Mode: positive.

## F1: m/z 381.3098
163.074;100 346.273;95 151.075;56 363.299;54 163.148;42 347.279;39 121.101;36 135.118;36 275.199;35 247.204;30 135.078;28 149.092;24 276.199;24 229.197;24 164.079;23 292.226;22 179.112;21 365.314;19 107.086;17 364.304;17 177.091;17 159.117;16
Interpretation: Best ion formula, uncertain: C22H41N2O3+. RT = 6.9 min

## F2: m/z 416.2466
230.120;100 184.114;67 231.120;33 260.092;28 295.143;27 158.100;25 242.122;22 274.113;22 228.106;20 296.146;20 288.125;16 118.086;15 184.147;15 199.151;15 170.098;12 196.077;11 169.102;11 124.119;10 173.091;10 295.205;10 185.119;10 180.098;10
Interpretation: Best ion formula, uncertain: C21H38NO5S+. This scan alone may not settle the call. RT = 6.9 min.
Annotated peaks: 118.086 C5H12NO2+ | 158.100 C8H16NS+ | 170.098 C9H16NS+ | 184.114 C10H18NS+ | 196.077 C10H14NOS+ | 199.151 C12H23S+ | 230.120 C11H20NO2S+ | 288.125 C13H22NO4S+ | 296.146 C15H22NO5+

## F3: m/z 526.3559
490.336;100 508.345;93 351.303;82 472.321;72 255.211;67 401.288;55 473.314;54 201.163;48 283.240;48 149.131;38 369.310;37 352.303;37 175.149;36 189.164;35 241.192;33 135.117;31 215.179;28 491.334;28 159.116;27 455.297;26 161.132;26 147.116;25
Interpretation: Likely formula C29H51NO5S ([M+H]+, ion C29H52NO5S+). Likely class: Steroids and steroid derivatives. RT = 6.9 min.
Annotated peaks: 147.116 C11H15+ | 149.131 C11H17+ | 159.116 C12H15+ | 161.132 C12H17+ | 189.164 C14H21+ | 201.163 C15H21+ | 215.179 C16H23+ | 255.211 C19H27+ | 283.240 C21H31+ | 351.303 C26H39+ | 455.297 C29H43O2S+ (H9NO3 lost) | 472.321 C29H46NO2S+ (3 H2O lost) | 508.345 C29H50NO4S+ (H2O lost)

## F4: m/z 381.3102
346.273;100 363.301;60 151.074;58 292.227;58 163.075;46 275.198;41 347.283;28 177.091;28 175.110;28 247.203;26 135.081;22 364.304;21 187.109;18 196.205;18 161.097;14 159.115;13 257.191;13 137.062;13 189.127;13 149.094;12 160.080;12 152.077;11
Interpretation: Best ion formula, uncertain: C22H41N2O3+. RT = 6.9 min.
Annotated peaks: 135.081 C9H11O+ | 151.074 C9H11O2+ | 163.075 C10H11O2+ | 175.110 C12H15O+ | 177.091 C11H13O2+ | 189.127 C13H17O+ | 196.205 C13H26N+ | 292.227 C18H30NO2+ (C4H11NO lost) | 346.273 C22H36NO2+ (H2O + NH3 lost)

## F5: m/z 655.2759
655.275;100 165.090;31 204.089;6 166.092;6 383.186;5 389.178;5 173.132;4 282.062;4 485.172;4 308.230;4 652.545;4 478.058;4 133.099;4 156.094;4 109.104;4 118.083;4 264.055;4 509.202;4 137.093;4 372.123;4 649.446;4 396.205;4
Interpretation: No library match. No formula scored well. Fragments with one fitting formula: 173.132 C13H17+. RT = 7.0 min

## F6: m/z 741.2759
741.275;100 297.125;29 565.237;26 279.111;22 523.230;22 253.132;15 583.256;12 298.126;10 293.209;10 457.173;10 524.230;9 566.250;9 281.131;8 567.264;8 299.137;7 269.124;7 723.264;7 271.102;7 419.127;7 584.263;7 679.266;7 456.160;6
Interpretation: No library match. No formula scored well. Precursor loses H2O to 723.264. RT = 7.0 min

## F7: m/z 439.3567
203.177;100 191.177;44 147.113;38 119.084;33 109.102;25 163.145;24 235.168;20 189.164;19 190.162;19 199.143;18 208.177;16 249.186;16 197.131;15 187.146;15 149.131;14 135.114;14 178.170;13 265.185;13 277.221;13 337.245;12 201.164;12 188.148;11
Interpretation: Ion formula C30H47O2+; adduct and structure open. Some main peaks are unassigned, so the spectrum may be mixed. RT = 7.0 min

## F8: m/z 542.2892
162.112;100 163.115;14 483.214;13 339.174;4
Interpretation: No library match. No formula scored well. Precursor loses C3H9N to 483.214. Fragments with one fitting formula: 162.112 C7H16NO3+. RT = 7.0 min

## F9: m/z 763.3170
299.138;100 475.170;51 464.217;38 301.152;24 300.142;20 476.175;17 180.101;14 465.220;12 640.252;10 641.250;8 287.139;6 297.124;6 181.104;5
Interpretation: Best ion formula, uncertain: C39H47N4O12+. Likely class: Tetrapyrroles and derivatives. RT = 7.0 min.
Annotated peaks: 180.101 C10H14NO2+ | 287.139 C16H19N2O3+ | 299.138 C17H19N2O3+ | 301.152 C17H21N2O3+ | 475.170 C23H27N2O9+ | 640.252 C37H38NO9+

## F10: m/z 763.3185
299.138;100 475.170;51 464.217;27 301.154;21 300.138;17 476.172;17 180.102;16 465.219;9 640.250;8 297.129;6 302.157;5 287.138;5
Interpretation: Best ion formula, uncertain: C39H47N4O12+. RT = 7.0 min.
Annotated peaks: 180.102 C10H14NO2+ | 287.138 C16H19N2O3+ | 297.129 C10H21N2O8+ | 299.138 C17H19N2O3+ | 301.154 C17H21N2O3+ | 464.217 C26H30N3O5+ | 475.170 C23H27N2O9+

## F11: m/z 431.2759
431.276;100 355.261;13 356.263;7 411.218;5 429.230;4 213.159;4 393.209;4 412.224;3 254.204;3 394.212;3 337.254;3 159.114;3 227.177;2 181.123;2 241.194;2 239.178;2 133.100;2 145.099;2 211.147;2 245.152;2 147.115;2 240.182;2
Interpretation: Ion formula C24H40NaO5+; adduct and structure open. RT = 7.1 min

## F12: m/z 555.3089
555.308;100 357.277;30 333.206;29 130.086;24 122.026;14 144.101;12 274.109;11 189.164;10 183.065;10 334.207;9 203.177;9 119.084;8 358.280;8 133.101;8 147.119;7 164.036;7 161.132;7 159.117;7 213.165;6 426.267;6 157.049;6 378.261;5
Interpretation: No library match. Formula candidates: C28H47N2O7S+ (score 0.17, explains 82%). Precursor loses C5H7NO3 to 426.267. Fragments with one fitting formula: 161.132 C12H17+, 133.101 C10H13+, 130.086 C6H12NO2+. RT = 7.2 min

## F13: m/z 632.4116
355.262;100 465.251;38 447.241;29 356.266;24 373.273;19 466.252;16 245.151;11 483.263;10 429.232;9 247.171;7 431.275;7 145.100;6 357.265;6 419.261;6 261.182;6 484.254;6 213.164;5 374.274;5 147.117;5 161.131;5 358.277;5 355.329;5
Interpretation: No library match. No formula scored well. Fragments with one fitting formula: 161.131 C12H17+, 145.100 C11H13+. RT = 7.2 min

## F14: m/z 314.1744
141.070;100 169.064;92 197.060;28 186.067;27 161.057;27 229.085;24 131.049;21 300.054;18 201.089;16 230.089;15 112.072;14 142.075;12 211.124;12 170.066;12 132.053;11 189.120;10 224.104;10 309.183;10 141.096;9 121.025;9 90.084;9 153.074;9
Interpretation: Best ion formula, uncertain: C19H24NO3+. This scan alone may not settle the call. RT = 7.3 min.
Annotated peaks: 131.049 C9H7O+ | 141.070 C11H9+ | 169.064 C12H9O+ | 186.067 C12H10O2+• | 197.060 C13H9O2+ | 229.085 C14H13O3+ (C5H11N lost)

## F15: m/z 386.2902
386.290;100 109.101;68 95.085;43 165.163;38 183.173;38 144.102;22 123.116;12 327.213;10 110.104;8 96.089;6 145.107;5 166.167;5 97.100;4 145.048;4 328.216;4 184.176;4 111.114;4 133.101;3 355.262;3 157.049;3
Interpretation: Likely formula C21H39NO5 ([M+H]+, ion C21H40NO5+). RT = 7.3 min.
Annotated peaks: 95.085 C7H11+ | 97.100 C7H13+ | 109.101 C8H13+ | 123.116 C9H15+ | 133.101 C10H13+ | 144.102 C7H14NO2+ | 145.048 C6H9O4+ | 157.049 C7H9O4+ | 165.163 C12H21+ | 183.173 C12H23O+ | 386.290 C21H40NO5+ (precursor)

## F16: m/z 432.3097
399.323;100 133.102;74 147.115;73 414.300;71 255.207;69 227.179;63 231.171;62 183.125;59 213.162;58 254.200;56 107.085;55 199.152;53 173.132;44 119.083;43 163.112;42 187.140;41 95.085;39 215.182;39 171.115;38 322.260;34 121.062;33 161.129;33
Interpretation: Ion formula C26H42NO4+; adduct and structure open. Some main peaks are unassigned, so the spectrum may be mixed. RT = 7.3 min

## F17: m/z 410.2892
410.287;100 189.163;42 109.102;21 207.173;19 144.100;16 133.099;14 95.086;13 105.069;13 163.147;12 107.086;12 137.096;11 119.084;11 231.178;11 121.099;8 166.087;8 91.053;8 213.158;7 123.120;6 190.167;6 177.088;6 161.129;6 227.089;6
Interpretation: Best ion formula, uncertain: C23H40NO5+. RT = 7.4 min

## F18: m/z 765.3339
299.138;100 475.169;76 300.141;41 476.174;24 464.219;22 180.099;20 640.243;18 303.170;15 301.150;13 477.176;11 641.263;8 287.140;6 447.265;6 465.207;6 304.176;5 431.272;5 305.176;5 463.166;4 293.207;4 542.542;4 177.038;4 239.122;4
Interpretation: Likely formula C39H48N4O12 ([M+H]+, ion C39H49N4O12+). Likely class: Tetrapyrroles and derivatives. RT = 7.5 min.
Annotated peaks: 177.038 C6H9O6+ | 239.122 C8H19N2O6+ | 293.207 C13H29N2O5+ | 299.138 C17H19N2O3+ | 303.170 C17H23N2O3+ | 463.166 C17H27N4O11+ | 464.219 C31H30NO3+ | 475.169 C23H27N2O9+

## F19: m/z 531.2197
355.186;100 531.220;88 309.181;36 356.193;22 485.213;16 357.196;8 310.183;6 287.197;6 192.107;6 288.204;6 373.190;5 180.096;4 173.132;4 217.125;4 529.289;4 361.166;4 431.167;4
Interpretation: Likely formula C26H36O10 ([M+Na]+, ion C26H36NaO10+). RT = 7.5 min.
Annotated peaks: 173.132 C13H17+ | 287.197 C17H28NaO2+ | 309.181 C19H26NaO2+ | 355.186 C20H28NaO4+ | 356.193 C20H29NaO4+• | 485.213 C25H34NaO8+ (CH2O2 lost) | 531.220 C26H36NaO10+ (precursor)

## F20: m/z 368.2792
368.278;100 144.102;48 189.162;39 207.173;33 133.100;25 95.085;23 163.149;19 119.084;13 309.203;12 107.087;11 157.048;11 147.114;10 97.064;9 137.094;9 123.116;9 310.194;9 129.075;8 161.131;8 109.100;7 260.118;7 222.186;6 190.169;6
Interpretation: Ion formula C21H38NO4+; adduct and structure open. RT = 7.6 min

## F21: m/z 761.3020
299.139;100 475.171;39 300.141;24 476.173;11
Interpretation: [M+H]+ of C39H44N4O12; a weak lead is Bilirubin glucuronide, C=CC1=C(C)C(=Cc2[nH]c(Cc3[nH]c(C=C4NC(=O)C(C)=C4C=C)c(C)c3CCC(=O)O)c(CCC(=O)OC3OC(C(=O)O)C(O)C(O)C3O)c2C)NC1=O or something close to it. Likely class: Tetrapyrroles and derivatives. RT = 7.6 min.
Annotated peaks: 299.139 C17H19N2O3+
Possible structures for C39H44N4O12 [M+H]+ (probability): Bilirubin glucuronide, C=CC1=C(C)C(=Cc2[nH]c(Cc3[nH]c(C=C4NC(=O)C(C)=C4C=C)c(C)c3CCC(=O)O)c(CCC(=O)OC3OC(C(=O)O)C(O)C(O)C3O)c2C)NC1=O: 0.23 | mono(glucosyluronic acid)bilirubin, C=CC1=C(C)C(=Cc2[nH]c(Cc3[nH]c(C=C4NC(=O)C(C)=C4C=C)c(C)c3CCC(=O)OC3OC(C(=O)O)C(O)C(O)C3O)c(CCC(=O)O)c2C)NC1=O: 0.21 | C=CC1=C(C)C(=Cc2[nH]c(Cc3[nH]c(C=C4NC(=O)C(C)=C4C=C)c(C)c3CCC(=O)O)c(CCC(=O)OC3C(O)C(O)OC(C(=O)O)C3O)c2C)NC1=O: 0.03 | C=CC1=C(C)C(=Cc2[nH]c(Cc3[nH]c(C=C4NC(=O)C(C)=C4C=C)c(C)c3CCC(=O)O)c(CCC(=O)OC3C(O)OC(C(=O)O)C(O)C3O)c2C)NC1=O: 0.03 | other: 0.50

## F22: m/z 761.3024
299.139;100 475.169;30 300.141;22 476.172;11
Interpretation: [M+H]+ of C39H44N4O12; a weak lead is Bilirubin glucuronide, C=CC1=C(C)C(=Cc2[nH]c(Cc3[nH]c(C=C4NC(=O)C(C)=C4C=C)c(C)c3CCC(=O)O)c(CCC(=O)OC3OC(C(=O)O)C(O)C(O)C3O)c2C)NC1=O or something close to it. Likely class: Tetrapyrroles and derivatives. RT = 7.6 min.
Annotated peaks: 299.139 C17H19N2O3+ | 475.169 C23H27N2O9+
Possible structures for C39H44N4O12 [M+H]+ (probability): Bilirubin glucuronide, C=CC1=C(C)C(=Cc2[nH]c(Cc3[nH]c(C=C4NC(=O)C(C)=C4C=C)c(C)c3CCC(=O)O)c(CCC(=O)OC3OC(C(=O)O)C(O)C(O)C3O)c2C)NC1=O: 0.23 | mono(glucosyluronic acid)bilirubin, C=CC1=C(C)C(=Cc2[nH]c(Cc3[nH]c(C=C4NC(=O)C(C)=C4C=C)c(C)c3CCC(=O)OC3OC(C(=O)O)C(O)C(O)C3O)c(CCC(=O)O)c2C)NC1=O: 0.21 | C=CC1=C(C)C(=Cc2[nH]c(Cc3[nH]c(C=C4NC(=O)C(C)=C4C=C)c(C)c3CCC(=O)O)c(CCC(=O)OC3C(O)C(O)OC(C(=O)O)C3O)c2C)NC1=O: 0.03 | C=CC1=C(C)C(=Cc2[nH]c(Cc3[nH]c(C=C4NC(=O)C(C)=C4C=C)c(C)c3CCC(=O)O)c(CCC(=O)OC3C(O)OC(C(=O)O)C(O)C3O)c2C)NC1=O: 0.03 | other: 0.50

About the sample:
Listed for the study as a whole: Homo sapiens, Rattus norvegicus
Acquired on: maXis
Preparation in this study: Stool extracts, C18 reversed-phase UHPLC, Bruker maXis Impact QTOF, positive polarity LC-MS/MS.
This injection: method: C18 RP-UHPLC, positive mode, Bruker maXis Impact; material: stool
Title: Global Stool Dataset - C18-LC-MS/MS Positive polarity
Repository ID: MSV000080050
